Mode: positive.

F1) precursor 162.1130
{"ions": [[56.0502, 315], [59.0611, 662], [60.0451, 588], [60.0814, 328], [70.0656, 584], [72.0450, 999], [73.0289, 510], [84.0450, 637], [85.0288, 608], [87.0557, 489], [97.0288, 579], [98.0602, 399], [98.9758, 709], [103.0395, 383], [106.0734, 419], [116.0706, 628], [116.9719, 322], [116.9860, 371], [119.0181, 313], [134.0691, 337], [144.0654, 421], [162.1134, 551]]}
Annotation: Ion formula probably C7H16NO3+. Elutes at 0.2 min.

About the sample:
Mass spectrometer: Q Exactive Plus
Study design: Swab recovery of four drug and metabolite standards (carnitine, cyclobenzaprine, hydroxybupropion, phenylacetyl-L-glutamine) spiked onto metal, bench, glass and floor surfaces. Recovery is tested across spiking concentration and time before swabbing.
Run type: blank
Study: Swabbing Project Massive Documents data
